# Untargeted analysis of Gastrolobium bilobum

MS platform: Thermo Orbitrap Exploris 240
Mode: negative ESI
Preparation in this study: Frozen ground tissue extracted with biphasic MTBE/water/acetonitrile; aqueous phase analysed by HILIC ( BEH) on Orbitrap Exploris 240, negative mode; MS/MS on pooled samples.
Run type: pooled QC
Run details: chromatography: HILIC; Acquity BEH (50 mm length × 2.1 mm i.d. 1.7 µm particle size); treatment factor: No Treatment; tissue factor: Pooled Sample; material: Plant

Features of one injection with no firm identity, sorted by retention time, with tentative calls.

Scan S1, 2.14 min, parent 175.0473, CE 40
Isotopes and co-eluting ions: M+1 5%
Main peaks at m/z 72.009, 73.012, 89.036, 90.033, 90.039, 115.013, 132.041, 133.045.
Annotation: [M-H]- of C4H8N4O4; best candidate, uncertain: Allantoic acid, NC(=O)NC(NC(N)=O)C(=O)O. Likely class: Carboxylic acids and derivatives. (p = 0.66).
Annotated peaks: 72.009 C2H2NO2- (C2H5N3O2 lost) | 89.036 C2H5N2O2- (C2H2N2O2 lost) | 132.041 C3H6N3O3- (HNCO lost)
Chance of each structure for C4H8N4O4 [M-H]-: 0.66 Allantoic acid, NC(=O)NC(NC(N)=O)C(=O)O | 0.34 other

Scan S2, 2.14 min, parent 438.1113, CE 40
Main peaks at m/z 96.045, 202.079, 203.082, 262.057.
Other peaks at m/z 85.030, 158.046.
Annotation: No annotation.

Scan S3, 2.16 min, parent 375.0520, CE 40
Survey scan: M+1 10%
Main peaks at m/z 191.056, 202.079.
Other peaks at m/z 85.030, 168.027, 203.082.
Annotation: Ranked ion formulas (unconfirmed): C13H17N2O7P2- 0.20.

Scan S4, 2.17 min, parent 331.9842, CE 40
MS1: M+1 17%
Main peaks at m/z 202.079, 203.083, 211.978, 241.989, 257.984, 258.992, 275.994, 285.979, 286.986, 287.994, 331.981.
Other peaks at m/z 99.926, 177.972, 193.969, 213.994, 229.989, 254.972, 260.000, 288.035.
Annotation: Precursor loses CO2 to 287.994, CH2O2 to 285.979, C2H2O3 to 257.984.

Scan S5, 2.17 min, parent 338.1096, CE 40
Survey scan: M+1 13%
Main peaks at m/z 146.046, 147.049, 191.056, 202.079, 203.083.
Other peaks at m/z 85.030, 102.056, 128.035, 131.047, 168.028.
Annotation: Unassigned.

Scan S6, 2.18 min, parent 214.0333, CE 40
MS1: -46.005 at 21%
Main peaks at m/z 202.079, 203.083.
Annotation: Tentative composition C6H9NNaO6-. Another ion of the same compound would help confirm this. Much of the strong signal is not assigned to this ion.

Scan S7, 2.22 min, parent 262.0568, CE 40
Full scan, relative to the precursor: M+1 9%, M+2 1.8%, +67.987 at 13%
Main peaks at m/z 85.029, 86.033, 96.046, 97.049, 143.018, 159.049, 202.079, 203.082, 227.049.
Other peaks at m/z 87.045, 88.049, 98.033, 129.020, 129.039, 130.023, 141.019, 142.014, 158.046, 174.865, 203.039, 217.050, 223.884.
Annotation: Composition C9H12NO8-; not identified further. This scan alone may not settle the call. Much of the strong signal is not assigned to this ion.

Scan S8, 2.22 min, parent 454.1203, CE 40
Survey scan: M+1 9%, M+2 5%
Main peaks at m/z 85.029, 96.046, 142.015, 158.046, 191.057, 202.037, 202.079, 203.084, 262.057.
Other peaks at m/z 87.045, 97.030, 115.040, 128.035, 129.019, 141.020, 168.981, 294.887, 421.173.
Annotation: No confident match or formula.

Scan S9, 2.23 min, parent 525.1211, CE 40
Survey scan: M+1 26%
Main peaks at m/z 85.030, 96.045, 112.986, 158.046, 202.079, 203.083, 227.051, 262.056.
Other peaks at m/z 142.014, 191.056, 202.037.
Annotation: No confident match or formula.

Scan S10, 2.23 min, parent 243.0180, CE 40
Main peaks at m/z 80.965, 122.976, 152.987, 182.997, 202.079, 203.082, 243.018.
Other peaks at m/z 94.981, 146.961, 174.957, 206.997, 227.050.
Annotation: Tentative composition C6H11O8S-.

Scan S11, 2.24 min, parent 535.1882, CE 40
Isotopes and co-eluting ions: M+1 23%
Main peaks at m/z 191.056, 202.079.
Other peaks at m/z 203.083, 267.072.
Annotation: Ranked ion formulas (unconfirmed): C20H31N4O13- 0.08.

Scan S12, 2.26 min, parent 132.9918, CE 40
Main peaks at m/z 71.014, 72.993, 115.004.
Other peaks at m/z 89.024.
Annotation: Not annotated. The spectrum may be mixed.

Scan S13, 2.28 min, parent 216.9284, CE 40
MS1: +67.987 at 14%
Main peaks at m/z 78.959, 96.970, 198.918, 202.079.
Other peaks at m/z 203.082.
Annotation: Likely inorganic or metal-containing ion. (p = 0.80)

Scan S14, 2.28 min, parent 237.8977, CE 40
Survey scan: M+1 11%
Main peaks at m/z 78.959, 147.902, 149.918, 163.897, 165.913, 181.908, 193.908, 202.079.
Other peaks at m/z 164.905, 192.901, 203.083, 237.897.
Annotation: Likely inorganic or metal-containing ion. (p = 0.65)

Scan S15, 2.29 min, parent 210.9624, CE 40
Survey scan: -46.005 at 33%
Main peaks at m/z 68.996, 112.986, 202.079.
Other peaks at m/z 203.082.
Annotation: Tentative composition C2H5NaO8P-. Another ion of the same compound would help confirm this. (p = 0.90).
Annotated peaks: 68.996 CH2NaO2- (CH3O6P lost) | 112.986 C2H2NaO4- (H3PO4 lost)

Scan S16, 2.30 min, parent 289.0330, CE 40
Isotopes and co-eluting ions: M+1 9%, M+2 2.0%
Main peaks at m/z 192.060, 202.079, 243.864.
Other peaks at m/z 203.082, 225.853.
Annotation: Composition C7H14O10P-; not identified further. This scan alone may not settle the call. Much of the strong signal is not assigned to this ion.

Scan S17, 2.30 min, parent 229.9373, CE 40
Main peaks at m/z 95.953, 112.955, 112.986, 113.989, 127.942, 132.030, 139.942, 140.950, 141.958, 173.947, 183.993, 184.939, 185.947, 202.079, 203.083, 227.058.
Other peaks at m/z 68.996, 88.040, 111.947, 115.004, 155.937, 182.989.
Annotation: Precursor loses CO2 to 185.947.

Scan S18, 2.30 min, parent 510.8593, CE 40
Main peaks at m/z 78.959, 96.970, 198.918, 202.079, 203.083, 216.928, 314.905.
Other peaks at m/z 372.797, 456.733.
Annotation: Likely inorganic or metal-containing ion. (p = 0.80)

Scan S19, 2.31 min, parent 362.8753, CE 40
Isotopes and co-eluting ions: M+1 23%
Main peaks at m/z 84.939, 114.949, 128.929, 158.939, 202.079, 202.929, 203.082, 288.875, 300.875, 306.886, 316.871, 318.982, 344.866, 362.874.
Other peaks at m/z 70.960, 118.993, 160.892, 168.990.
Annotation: Likely inorganic or metal-containing ion. (p = 0.80)

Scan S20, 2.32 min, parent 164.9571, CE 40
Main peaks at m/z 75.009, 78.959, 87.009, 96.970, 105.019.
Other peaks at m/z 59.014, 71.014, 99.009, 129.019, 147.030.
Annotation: [M+Na-2H]- of CH5O6P; best candidate, uncertain: dihydroxymethyl dihydrogen phosphate, O=P(O)(O)OC(O)O. Another ion of the same compound would help confirm this. (p = 0.64) The spectrum may be mixed.
Annotated peaks: 78.959 O3P- (CH3NaO3 lost) | 96.970 H2O4P- (CHNaO2 lost)

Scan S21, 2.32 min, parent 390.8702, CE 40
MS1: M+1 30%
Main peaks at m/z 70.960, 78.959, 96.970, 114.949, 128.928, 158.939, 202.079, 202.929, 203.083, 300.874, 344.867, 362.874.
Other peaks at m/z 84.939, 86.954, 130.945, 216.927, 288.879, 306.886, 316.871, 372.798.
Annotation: Likely inorganic or metal-containing ion. (p = 0.80)

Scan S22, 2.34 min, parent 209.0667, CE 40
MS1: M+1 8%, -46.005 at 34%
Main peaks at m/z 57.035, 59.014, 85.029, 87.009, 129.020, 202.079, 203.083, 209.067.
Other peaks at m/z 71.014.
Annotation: Composition C7H13O7-; not identified further. (p = 1.00).
Annotated peaks: 57.035 C3H5O- (C4H8O6 lost) | 59.014 C2H3O2- (C5H10O5 lost) | 71.014 C3H3O2- (C4H10O5 lost) | 85.029 C4H5O2- (C3H8O5 lost) | 87.009 C3H3O3- (C4H10O4 lost) | 129.020 C5H5O4- (C2H8O3 lost) | 209.067 C7H13O7- (precursor)
